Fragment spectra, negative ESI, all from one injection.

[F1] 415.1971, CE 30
above 50% of base peak	59.0138 [C2H3O2-]
15-50%	143.0710 [C7H11O3-]
below 15%	87.0087 [C3H3O3-] 182.1688 340.3160
Interpretation: Ion formula probably C20H31O9-. The spectrum may be mixed. Eluted at 8.8 min.

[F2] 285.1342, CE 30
above 50% of base peak	59.0139 [C2H3O2-]
15-50%	87.0086 [C3H3O3-] 267.1971 282.9134
Interpretation: Ion formula probably C14H21O6-. The spectrum may be mixed. Eluted at 8.8 min.

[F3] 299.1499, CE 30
above 50% of base peak	87.0089 [C3H3O3-] 299.1503 [precursor]
15-50%	59.0141 [C2H3O2-] 61.0650 [C3H9O-] 137.0964 [C9H13O-]
Interpretation: Ion formula probably C15H23O6-. The spectrum may be mixed. Eluted at 8.8 min.

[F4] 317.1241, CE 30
above 50% of base peak	59.0137 [C2H3O2-] 99.0453 [C5H7O2-]
15-50%	57.0347 [C3H5O-] 87.0090 [C3H3O3-] 103.9872 113.0610 [C6H9O2-] 176.0751 259.1216
Interpretation: Ion formula probably C14H21O8-. The spectrum may be mixed. Eluted at 8.8 min.

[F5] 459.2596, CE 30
above 50% of base peak	59.0140 [C2H3O2-]
15-50%	73.0287 [C3H5O2-] 85.9762 102.8546 108.1001 111.0447 [C6H7O2-]
Interpretation: Ion formula probably C23H39O9-. This scan alone may not settle the call. The spectrum may be mixed. Eluted at 8.8 min.

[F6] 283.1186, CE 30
above 50% of base peak	57.0343 [C3H5O-] 81.0342 [C5H5O-] 83.0496 [C5H7O-] 97.0664 [C6H9O-] 127.0102 239.2024 283.1175 [precursor]
Interpretation: Ion formula probably C14H19O6-. This scan alone may not settle the call. The spectrum may be mixed. Eluted at 8.8 min.

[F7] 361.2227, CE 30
above 50% of base peak	59.0138 [C2H3O2-]
15-50%	57.0345 [C3H5O-] 97.0659 [C6H9O-] 113.0611 [C6H9O2-]
Interpretation: Ion formula probably C18H33O7-. The spectrum may be mixed. Eluted at 8.8 min.

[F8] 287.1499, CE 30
above 50% of base peak	59.0139 [C2H3O2-]
below 15%	87.0089 [C3H3O3-] 121.9287 203.9730 227.9740
Interpretation: Ion formula probably C14H23O6-. The spectrum may be mixed. Eluted at 8.8 min.

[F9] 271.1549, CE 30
above 50% of base peak	57.0345 [C3H5O-] 59.0138 [C2H3O2-] 87.0086 [C3H3O3-] 271.1560 [precursor]
15-50%	56.8976 63.0476
Interpretation: Ion formula probably C14H23O5-. The spectrum may be mixed. Eluted at 8.8 min.

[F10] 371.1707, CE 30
above 50% of base peak	59.0137 [C2H3O2-]
15-50%	60.9329 70.9855 322.2580
Interpretation: Ion formula probably C18H27O8-. The spectrum may be mixed. Eluted at 8.8 min.

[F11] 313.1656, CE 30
above 50% of base peak	59.0138 [C2H3O2-]
15-50%	60.0764 91.0225 229.2437 255.1987 313.1664 [precursor]
below 15%	57.0352 [C3H5O-]
Interpretation: Ion formula probably C16H25O6-. This scan alone may not settle the call. The spectrum may be mixed. Eluted at 8.8 min.

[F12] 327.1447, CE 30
above 50% of base peak	59.0139 [C2H3O2-]
15-50%	87.0088 [C3H3O3-] 285.9120 309.2450
Interpretation: Ion formula probably C16H23O7-. The spectrum may be mixed. Eluted at 8.8 min.

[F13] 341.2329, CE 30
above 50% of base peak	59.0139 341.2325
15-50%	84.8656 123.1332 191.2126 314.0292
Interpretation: Ion formula probably C19H33O5-. The spectrum may be mixed. Eluted at 8.8 min.

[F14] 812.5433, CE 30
above 50% of base peak	275.2014 [C18H27O2-] 303.2342
15-50%	92.9936 267.2314 279.2241 403.0084 423.8330 423.9121
Interpretation: Ion formula probably C44H79NO10P-. Eluted at 8.8 min.

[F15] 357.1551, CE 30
above 50% of base peak	59.0140 [C2H3O2-]
15-50%	52.0155 143.0716 [C7H11O3-] 192.0815 198.9934 283.2263
Interpretation: Ion formula C17H25O8-; adduct and structure open. This scan alone may not settle the call. The spectrum may be mixed. Eluted at 8.8 min.

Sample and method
MS platform: Thermo Orbitrap ID-X Tribrid
Study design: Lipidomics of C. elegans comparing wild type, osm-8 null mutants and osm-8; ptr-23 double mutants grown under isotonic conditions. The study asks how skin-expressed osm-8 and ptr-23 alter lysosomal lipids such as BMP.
Method: negative mode lipidomics, C18
Run type: pooled QC
Sample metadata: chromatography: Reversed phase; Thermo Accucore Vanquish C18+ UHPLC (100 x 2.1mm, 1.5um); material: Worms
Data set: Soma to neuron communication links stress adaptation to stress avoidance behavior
